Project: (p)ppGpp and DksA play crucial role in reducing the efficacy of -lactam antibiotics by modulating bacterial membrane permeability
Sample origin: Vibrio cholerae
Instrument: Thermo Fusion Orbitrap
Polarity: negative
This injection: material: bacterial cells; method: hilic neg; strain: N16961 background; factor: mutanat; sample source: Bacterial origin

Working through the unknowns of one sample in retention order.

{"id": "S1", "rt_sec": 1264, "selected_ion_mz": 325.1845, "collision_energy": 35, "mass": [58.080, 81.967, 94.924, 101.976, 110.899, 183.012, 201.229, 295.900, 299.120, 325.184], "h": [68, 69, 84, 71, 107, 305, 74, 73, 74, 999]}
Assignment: Ion formula C18H29O3S-; adduct and structure open. A better scan would help confirm this.

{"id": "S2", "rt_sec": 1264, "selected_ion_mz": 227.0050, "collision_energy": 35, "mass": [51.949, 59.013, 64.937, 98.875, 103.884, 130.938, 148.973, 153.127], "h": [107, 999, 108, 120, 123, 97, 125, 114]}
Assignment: Reads as inorganic or metal-containing ion. Confidence 0.65. The spectrum may be mixed.

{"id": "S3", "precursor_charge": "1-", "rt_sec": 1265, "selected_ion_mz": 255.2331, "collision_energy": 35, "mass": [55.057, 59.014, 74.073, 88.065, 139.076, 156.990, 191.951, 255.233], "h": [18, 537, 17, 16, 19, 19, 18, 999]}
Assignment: Best ion formula, uncertain: C16H31O2-. Confidence 0.80.
Possible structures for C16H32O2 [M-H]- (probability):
  tetradecan-2-yl acetate, CCCCCCCCCCCCC(C)OC(C)=O, p=0.09
  Tetradecyl acetate, CCCCCCCCCCCCCCOC(C)=O, p=0.06
  tetradecan-7-yl acetate, CCCCCCCC(CCCCCC)OC(C)=O, p=0.04
  tetradecan-6-yl acetate, CCCCCCCCC(CCCCC)OC(C)=O, p=0.04
  not listed, p=0.77
Assigned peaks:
  59.014 C2H3O2-
  255.233 precursor

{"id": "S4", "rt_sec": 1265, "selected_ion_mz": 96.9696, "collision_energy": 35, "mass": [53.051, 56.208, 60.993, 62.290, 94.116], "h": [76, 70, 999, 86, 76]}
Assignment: Best ion formula, uncertain: CH2ClO3-. A better scan would help confirm this. Confidence 0.88.
Assigned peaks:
  60.993 CHO3- (loss of HCl)

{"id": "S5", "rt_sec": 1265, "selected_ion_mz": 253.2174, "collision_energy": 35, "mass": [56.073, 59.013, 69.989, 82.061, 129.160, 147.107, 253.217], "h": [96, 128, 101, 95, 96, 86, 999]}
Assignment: Best ion formula, uncertain: C16H29O2-.

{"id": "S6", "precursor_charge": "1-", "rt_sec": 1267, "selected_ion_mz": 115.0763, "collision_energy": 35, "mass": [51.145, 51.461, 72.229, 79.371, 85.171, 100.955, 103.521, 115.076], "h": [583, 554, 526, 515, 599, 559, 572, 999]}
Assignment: Best ion formula, uncertain: C6H11O2-. A better scan would help confirm this. Much of the strong signal is not assigned to this ion.

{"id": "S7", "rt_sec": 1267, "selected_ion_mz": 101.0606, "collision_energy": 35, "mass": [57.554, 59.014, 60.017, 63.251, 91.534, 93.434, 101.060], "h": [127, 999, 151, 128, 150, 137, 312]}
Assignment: Ion C5H9O2-, likely [M-H]- of C5H10O2; structure open. Confidence 0.78.
Possible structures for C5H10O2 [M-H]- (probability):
  Propyl acetate, CCCOC(C)=O, p=0.14
  Isopropyl acetate, CC(=O)OC(C)C, p=0.11
  not listed, p=0.75
Assigned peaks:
  59.014 C2H3O2- (loss of C3H6)
  101.060 precursor

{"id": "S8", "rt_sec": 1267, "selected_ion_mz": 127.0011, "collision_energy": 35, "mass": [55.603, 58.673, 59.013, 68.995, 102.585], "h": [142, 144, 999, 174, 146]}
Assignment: Best ion formula, uncertain: C3H2F3O2-. A better scan would help confirm this. Much of the strong signal is not assigned to this ion.

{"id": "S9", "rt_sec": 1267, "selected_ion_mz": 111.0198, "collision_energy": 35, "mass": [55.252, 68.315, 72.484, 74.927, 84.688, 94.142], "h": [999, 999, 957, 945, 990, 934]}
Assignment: Ion formula C4H3N2O2-; adduct and structure open. A better scan would help confirm this. Much of the strong signal is not assigned to this ion. The spectrum may be mixed.

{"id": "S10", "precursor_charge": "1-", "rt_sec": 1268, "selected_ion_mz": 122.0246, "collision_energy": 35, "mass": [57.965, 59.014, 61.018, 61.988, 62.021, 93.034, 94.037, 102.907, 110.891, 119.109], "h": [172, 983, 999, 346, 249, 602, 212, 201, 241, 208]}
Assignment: Best ion formula, uncertain: C6H4NO2-. A better scan would help confirm this. Much of the strong signal is not assigned to this ion.

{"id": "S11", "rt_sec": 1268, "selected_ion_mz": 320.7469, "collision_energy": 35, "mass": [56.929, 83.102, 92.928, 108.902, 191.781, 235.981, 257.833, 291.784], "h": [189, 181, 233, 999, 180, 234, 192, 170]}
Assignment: Reads as inorganic or metal-containing ion. Confidence 0.65.

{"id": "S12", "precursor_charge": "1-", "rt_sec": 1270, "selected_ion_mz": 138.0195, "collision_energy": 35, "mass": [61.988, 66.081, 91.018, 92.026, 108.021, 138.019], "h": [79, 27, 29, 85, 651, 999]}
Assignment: Ion formula C6H4NO3-; adduct and structure open.

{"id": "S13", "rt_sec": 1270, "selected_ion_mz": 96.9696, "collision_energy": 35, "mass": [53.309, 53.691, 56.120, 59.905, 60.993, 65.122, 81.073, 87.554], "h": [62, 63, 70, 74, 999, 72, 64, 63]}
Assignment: Best ion formula, uncertain: CH2ClO3-. A better scan would help confirm this. Confidence 0.88.
Assigned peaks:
  60.993 CHO3- (loss of HCl)

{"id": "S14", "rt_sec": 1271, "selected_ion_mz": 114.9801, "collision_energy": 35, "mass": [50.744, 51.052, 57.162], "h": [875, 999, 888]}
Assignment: Best ion formula, uncertain: CH4ClO4-. Another ion of the same compound would help confirm this. Much of the strong signal is not assigned to this ion. The spectrum may be mixed.

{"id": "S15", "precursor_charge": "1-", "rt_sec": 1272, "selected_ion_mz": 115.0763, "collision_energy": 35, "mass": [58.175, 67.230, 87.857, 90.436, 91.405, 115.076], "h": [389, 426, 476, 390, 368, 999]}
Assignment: Best ion formula, uncertain: C6H11O2-. A better scan would help confirm this. Much of the strong signal is not assigned to this ion.

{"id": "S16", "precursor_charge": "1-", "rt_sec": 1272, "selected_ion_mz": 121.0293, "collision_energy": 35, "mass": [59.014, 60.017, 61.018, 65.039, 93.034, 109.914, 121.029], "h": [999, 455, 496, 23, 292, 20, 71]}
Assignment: Ion C7H5O2-, likely [M-H]- of C7H6O2; structure open.

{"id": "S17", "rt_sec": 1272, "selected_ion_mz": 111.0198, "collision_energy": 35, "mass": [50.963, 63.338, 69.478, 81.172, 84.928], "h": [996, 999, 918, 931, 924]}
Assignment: Ion formula C4H3N2O2-; adduct and structure open. A better scan would help confirm this. Much of the strong signal is not assigned to this ion. The spectrum may be mixed.

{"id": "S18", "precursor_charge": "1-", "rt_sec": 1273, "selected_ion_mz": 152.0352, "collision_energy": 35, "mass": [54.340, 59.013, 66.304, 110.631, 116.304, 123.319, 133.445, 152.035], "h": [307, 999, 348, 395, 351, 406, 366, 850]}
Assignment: Ion formula C7H6NO3-; adduct and structure open. A better scan would help confirm this. Much of the strong signal is not assigned to this ion.

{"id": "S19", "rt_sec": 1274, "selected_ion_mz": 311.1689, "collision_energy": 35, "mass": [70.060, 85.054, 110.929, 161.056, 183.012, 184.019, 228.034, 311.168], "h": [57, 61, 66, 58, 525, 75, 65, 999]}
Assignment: Best ion formula, uncertain: C17H27O3S-. Confidence 0.55.
Possible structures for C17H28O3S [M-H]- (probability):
  4-undecan-3-ylbenzenesulfonic acid, CCCCCCCCC(CC)c1ccc(S(=O)(=O)O)cc1, p=0.16
  C11-LAS, CCCCCCC(CCCC)c1ccc(S(=O)(=O)O)cc1, p=0.06
  4-undecylbenzenesulfonic acid, CCCCCCCCCCCc1ccc(S(=O)(=O)O)cc1, p=0.06
  4-undecan-2-ylbenzenesulfonic acid, CCCCCCCCCC(C)c1ccc(S(=O)(=O)O)cc1, p=0.04
  not listed, p=0.68
Assigned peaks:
  183.012 C8H7O3S-
  184.019 C8H8O3S-•
  311.168 precursor

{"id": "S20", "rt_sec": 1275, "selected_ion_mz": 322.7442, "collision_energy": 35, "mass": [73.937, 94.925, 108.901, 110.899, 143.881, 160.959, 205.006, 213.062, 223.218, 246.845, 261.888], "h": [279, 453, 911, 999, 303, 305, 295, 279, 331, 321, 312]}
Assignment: Reads as inorganic or metal-containing ion. Confidence 0.65.

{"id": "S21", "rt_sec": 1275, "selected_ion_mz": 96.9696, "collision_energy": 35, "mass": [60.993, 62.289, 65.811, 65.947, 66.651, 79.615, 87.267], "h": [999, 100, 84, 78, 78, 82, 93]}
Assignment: Best ion formula, uncertain: CH2ClO3-. A better scan would help confirm this. Confidence 0.88.
Assigned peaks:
  60.993 CHO3- (loss of HCl)

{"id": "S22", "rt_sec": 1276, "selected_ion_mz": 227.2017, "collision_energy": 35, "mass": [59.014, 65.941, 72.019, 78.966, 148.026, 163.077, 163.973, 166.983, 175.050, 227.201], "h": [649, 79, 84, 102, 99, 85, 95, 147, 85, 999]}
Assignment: Ion formula C14H27O2-; adduct and structure open. A better scan would help confirm this.

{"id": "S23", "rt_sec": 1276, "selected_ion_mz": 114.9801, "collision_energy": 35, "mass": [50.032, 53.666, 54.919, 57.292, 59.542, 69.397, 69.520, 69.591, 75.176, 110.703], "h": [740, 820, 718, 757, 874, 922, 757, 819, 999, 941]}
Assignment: Best ion formula, uncertain: CH4ClO4-. Another ion of the same compound would help confirm this. Much of the strong signal is not assigned to this ion. The spectrum may be mixed.

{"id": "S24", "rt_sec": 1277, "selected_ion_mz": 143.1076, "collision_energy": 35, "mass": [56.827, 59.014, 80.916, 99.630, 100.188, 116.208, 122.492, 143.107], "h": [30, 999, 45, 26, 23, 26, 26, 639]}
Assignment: Ion C8H15O2-, likely [M-H]- of C8H16O2; structure open. Confidence 0.85.
Possible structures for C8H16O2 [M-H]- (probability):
  octanoate, CCCCCCCC(=O)O, p=0.27
  Hexyl acetate, CCCCCCOC(C)=O, p=0.06
  not listed, p=0.67
Assigned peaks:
  59.014 C2H3O2- (loss of C6H12)
  143.107 precursor

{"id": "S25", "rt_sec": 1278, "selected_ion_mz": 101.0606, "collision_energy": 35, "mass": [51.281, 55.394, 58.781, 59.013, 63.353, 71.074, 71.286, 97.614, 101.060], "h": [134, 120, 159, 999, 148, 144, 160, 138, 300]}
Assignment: Best ion formula, uncertain: C5H9O2-.

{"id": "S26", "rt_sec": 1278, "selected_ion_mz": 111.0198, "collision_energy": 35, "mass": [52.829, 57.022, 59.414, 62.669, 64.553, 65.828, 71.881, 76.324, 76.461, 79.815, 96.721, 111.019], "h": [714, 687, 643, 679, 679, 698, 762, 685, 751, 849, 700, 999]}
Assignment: Ion formula C4H3N2O2-; adduct and structure open. A better scan would help confirm this. Much of the strong signal is not assigned to this ion. The spectrum may be mixed.

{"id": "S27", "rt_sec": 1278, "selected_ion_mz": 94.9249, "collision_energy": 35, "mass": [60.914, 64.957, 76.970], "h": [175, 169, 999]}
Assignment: Reads as inorganic or metal-containing ion. A better scan would help confirm this. Confidence 0.78.

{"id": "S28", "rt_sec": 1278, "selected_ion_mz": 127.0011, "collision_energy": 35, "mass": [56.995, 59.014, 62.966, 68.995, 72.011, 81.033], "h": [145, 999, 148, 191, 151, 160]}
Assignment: Best ion formula, uncertain: C3H2F3O2-. A better scan would help confirm this. Much of the strong signal is not assigned to this ion.

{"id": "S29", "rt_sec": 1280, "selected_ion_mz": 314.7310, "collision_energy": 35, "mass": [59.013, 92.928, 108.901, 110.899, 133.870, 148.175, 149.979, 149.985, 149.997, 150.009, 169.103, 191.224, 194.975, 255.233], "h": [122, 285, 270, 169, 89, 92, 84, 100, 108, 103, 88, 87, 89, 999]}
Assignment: Reads as inorganic or metal-containing ion. Confidence 0.80.
